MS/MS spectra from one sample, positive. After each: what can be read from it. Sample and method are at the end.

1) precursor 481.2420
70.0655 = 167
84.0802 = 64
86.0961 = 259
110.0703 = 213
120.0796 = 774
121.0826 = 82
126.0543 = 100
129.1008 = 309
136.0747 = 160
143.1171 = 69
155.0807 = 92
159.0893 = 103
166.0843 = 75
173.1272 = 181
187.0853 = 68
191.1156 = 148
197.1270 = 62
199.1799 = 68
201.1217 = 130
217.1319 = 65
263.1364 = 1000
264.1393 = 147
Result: By mass alone: 110.0703 C5H8N3+, 86.0961 C5H12N+, 84.0802 C5H10N+, 70.0655 C4H8N+. Commonly read as 110.0703 (histidine immonium), 86.0961 (leucine or isoleucine immonium), 70.0655 (proline immonium), though other structures fit. No confident formula. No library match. tR 4.3 min.

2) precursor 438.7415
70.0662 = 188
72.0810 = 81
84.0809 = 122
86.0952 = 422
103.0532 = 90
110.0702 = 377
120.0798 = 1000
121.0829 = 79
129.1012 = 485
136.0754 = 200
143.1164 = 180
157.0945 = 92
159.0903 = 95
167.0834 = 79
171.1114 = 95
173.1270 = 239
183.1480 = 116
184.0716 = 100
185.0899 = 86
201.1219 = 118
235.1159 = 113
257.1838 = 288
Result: By mass alone: 136.0754 C8H10NO+, 110.0702 C5H8N3+, 103.0532 C8H7+, 84.0809 C5H10N+, 72.0810 C4H10N+. Commonly read as 136.0754 (tyrosine immonium), 110.0702 (histidine immonium), though other structures fit. No confident formula. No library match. tR 4.3 min.

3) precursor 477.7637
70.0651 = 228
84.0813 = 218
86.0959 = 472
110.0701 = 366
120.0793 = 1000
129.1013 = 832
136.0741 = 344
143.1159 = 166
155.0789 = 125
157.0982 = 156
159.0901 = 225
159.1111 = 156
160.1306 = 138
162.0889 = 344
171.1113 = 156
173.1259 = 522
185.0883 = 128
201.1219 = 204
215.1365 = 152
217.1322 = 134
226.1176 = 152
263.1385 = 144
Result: By mass alone: 86.0959 C5H12N+, 84.0813 C5H10N+, 70.0651 C4H8N+. Commonly read as 86.0959 (leucine or isoleucine immonium), 84.0813 (lysine or pipecolate immonium), 70.0651 (proline immonium), though other structures fit. No confident formula. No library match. tR 4.3 min.

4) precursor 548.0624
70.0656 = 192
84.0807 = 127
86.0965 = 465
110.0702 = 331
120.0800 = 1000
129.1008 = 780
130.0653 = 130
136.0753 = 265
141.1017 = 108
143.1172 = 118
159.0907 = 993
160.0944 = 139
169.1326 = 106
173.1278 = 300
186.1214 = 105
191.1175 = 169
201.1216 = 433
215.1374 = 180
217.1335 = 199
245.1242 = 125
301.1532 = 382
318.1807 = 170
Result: By mass alone: 159.0907 C10H11N2+, 136.0753 C8H10NO+, 130.0653 C9H8N+, 110.0702 C5H8N3+, 86.0965 C5H12N+, 84.0807 C5H10N+, 70.0656 C4H8N+. Commonly read as 159.0907 (tryptophan immonium), 136.0753 (tyrosine immonium), 110.0702 (histidine immonium), though other structures fit. No confident formula. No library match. tR 4.4 min.

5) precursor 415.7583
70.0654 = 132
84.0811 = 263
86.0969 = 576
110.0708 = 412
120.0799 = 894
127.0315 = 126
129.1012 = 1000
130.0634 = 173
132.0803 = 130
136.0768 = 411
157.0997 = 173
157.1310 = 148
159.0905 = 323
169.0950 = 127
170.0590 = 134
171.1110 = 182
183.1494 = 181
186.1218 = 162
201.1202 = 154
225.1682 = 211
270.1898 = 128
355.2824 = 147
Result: By mass alone: 159.0905 C10H11N2+, 132.0803 C9H10N+, 110.0708 C5H8N3+, 86.0969 C5H12N+, 84.0811 C5H10N+, 70.0654 C4H8N+. Commonly read as 159.0905 (tryptophan immonium), 110.0708 (histidine immonium), 86.0969 (leucine or isoleucine immonium), though other structures fit. No confident formula. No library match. tR 4.4 min.

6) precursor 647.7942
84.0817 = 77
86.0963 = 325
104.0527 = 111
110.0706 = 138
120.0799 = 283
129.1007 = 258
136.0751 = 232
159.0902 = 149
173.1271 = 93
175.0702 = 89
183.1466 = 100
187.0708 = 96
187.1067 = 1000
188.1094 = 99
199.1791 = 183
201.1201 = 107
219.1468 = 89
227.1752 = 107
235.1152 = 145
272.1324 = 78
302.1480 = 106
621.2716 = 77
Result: By mass alone: 110.0706 C5H8N3+, 86.0963 C5H12N+. Commonly read as 86.0963 (leucine or isoleucine immonium), though other structures fit. No confident formula. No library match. tR 4.5 min.

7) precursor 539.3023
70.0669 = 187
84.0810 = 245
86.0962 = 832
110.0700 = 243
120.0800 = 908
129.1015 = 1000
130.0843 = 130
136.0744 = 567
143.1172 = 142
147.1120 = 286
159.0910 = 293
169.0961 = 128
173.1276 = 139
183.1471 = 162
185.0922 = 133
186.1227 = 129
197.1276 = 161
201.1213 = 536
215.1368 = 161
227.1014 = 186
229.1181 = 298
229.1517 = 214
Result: By mass alone: 159.0910 C10H11N2+, 147.1120 C6H15N2O2+, 86.0962 C5H12N+, 84.0810 C5H10N+. Commonly read as 159.0910 (tryptophan immonium), 86.0962 (leucine or isoleucine immonium), 84.0810 (lysine or pipecolate immonium), though other structures fit. No confident formula. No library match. tR 4.5 min.

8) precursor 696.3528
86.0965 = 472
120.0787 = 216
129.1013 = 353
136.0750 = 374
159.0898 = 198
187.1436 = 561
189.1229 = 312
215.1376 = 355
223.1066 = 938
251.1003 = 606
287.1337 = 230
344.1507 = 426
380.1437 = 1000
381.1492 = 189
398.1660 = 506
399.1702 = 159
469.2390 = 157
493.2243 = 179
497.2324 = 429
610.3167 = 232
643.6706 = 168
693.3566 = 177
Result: By mass alone: 86.0965 C5H12N+. Commonly read as 86.0965 (leucine or isoleucine immonium), though other structures fit. No confident formula. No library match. tR 4.5 min.

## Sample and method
Source given for the study: food metagenome
Mass spectrometer: maXis
Material: food and beverage
Method: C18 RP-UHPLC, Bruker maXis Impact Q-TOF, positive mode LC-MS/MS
Extract: ethanol
Data set: Global Foodomics dataset 3500
